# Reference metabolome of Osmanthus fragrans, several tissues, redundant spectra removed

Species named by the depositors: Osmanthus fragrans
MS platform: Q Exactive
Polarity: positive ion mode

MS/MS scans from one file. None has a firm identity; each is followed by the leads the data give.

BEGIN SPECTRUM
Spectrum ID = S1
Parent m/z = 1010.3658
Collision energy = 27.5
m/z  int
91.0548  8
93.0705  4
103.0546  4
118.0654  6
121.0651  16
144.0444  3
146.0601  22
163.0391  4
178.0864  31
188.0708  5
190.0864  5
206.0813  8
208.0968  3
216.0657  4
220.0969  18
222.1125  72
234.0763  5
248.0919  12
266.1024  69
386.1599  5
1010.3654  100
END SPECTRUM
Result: Low-mass fragments fit 121.0651 C8H9O+, 118.0654 C8H8N+, 93.0705 C7H9+, 91.0548 C7H7+.

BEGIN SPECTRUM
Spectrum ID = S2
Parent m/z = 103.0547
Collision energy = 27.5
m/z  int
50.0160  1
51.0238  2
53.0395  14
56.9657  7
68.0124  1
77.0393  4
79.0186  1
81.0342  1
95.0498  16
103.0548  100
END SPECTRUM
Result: The ion is C8H7+.

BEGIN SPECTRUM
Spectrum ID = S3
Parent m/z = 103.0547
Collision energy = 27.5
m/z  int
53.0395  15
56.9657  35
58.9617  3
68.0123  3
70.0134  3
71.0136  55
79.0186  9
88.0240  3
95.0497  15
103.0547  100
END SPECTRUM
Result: Ion formula probably C8H7+. The call may need more than this one scan.

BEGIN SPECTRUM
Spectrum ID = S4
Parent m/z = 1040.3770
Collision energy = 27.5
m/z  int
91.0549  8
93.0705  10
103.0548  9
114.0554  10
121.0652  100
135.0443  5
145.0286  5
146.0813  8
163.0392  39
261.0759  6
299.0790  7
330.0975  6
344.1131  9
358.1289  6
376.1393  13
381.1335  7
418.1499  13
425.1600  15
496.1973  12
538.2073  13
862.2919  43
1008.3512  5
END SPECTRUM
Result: Low-mass fragments fit 146.0813 C6H12NO3+, 121.0652 C8H9O+, 114.0554 C5H8NO2+, 103.0548 C8H7+, 93.0705 C7H9+, 91.0549 C7H7+.

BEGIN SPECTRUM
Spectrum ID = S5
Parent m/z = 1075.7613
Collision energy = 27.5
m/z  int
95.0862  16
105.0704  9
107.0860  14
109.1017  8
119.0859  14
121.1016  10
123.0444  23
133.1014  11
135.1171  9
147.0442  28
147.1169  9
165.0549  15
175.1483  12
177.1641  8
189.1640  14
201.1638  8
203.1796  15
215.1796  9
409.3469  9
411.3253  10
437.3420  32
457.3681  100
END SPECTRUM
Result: Low-mass fragments fit 147.1169 C11H15+, 135.1171 C10H15+, 133.1014 C10H13+, 123.0444 C7H7O2+, 121.1016 C9H13+, 119.0859 C9H11+, 109.1017 C8H13+, 107.0860 C8H11+, 105.0704 C8H9+, 95.0862 C7H11+.

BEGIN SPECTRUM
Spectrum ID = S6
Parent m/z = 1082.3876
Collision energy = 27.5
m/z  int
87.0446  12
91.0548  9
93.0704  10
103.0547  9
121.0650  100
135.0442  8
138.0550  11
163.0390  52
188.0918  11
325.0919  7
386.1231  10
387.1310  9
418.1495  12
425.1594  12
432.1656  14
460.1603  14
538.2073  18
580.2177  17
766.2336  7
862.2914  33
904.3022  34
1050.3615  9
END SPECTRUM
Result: Low-mass fragments fit 138.0550 C7H8NO2+, 121.0650 C8H9O+, 103.0547 C8H7+, 93.0704 C7H9+, 91.0548 C7H7+, 87.0446 C4H7O2+.

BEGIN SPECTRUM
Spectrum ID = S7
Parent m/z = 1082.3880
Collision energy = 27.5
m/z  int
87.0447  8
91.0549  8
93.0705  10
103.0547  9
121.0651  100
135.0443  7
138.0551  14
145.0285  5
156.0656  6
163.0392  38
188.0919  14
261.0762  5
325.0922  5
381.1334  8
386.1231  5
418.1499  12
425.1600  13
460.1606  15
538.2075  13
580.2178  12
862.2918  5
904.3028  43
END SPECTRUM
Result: Low-mass fragments fit 156.0656 C7H10NO3+, 138.0551 C7H8NO2+, 121.0651 C8H9O+, 103.0547 C8H7+, 93.0705 C7H9+, 91.0549 C7H7+, 87.0447 C4H7O2+.

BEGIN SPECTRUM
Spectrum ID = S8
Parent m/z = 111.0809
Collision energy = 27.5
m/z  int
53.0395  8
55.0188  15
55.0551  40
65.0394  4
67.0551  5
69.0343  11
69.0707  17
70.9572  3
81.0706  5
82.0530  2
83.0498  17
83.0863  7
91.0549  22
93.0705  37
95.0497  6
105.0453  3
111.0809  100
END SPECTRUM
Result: Ion C7H11O+, likely [M+H]+ of C7H10O; structure open.
Peak assignments: 53.0395 C4H5+; 55.0188 C3H3O+; 55.0551 C4H7+; 65.0394 C5H5+; 67.0551 C5H7+; 69.0343 C4H5O+; 69.0707 C5H9+; 81.0706 C6H9+; 83.0498 C5H7O+; 83.0863 C6H11+; 93.0705 C7H9+; 95.0497 C6H7O+; 111.0809 C7H11O+ precursor
